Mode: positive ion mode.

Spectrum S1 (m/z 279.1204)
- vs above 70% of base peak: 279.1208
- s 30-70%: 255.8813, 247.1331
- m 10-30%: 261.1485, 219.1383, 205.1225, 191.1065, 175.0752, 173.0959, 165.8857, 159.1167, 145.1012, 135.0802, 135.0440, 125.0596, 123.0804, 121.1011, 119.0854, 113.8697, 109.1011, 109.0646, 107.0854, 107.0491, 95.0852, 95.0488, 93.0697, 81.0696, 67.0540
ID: Ion formula C13H20NaO5+; adduct and structure open. Another ion of the same compound would help confirm this. Observed at 7.1 min.
Peak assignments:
- 67.0540 C5H7+
- 81.0696 C6H9+
- 93.0697 C7H9+
- 95.0488 C6H7O+
- 95.0852 C7H11+
- 107.0491 C7H7O+
- 107.0854 C8H11+
- 109.0646 C7H9O+
- 109.1011 C8H13+
- 119.0854 C9H11+
- 121.1011 C9H13+
- 123.0804 C8H11O+
- 125.0596 C7H9O2+
- 135.0440 C8H7O2+
- 135.0802 C9H11O+
- 145.1012 C11H13+
- 159.1167 C12H15+
- 173.0959 C12H13O+
- 175.0752 C11H11O2+
- 191.1065 C12H15O2+ (loss of CH5NaO3)
- 205.1225 C13H17O2+ (loss of H3NaO3)
- 279.1208 precursor

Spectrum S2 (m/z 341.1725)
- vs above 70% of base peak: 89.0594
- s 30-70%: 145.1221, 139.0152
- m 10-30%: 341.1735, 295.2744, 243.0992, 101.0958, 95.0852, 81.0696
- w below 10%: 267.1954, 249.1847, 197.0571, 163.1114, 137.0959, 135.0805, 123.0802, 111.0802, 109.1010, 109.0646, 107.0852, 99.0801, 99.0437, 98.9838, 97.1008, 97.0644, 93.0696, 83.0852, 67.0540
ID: Tentative composition C14H30O7P+. Observed at 7.1 min.
Peak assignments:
- 67.0540 C5H7+
- 81.0696 C6H9+
- 83.0852 C6H11+
- 89.0594 C4H9O2+
- 93.0696 C7H9+
- 95.0852 C7H11+
- 97.0644 C6H9O+
- 97.1008 C7H13+
- 98.9838 H4O4P+
- 99.0437 C5H7O2+
- 99.0801 C6H11O+
- 101.0958 C6H13O+
- 107.0852 C8H11+
- 109.0646 C7H9O+
- 109.1010 C8H13+
- 111.0802 C7H11O+
- 123.0802 C8H11O+
- 135.0805 C9H11O+
- 137.0959 C9H13O+
- 139.0152 C3H8O4P+
- 145.1221 C8H17O2+
- 163.1114 C11H15O+
- 197.0571 C6H14O5P+
- 243.0992 C8H20O6P+ (loss of C6H10O)
- 341.1735 precursor

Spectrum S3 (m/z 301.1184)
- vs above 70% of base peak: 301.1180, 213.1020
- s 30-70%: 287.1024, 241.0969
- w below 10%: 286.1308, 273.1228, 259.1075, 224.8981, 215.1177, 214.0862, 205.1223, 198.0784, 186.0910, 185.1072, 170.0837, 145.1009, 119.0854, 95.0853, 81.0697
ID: Ion C16H17N2O4+, likely [M+H]+ of C16H16N2O4; structure open. Observed at 7.1 min.
Peak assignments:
- 213.1020 C13H13N2O+ (loss of C3H4O3)
- 214.0862 C13H12NO2+ (loss of C3H5NO2)
- 215.1177 C13H15N2O+ (loss of C3H2O3)
- 241.0969 C14H13N2O2+ (loss of C2H4O2)
- 259.1075 C14H15N2O3+ (loss of C2H2O)
- 287.1024 C15H15N2O4+ (loss of CH2)
- 301.1180 precursor

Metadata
Instrument: Orbitrap Fusion Lumos
Method: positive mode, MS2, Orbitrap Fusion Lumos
Material: algal extract
Data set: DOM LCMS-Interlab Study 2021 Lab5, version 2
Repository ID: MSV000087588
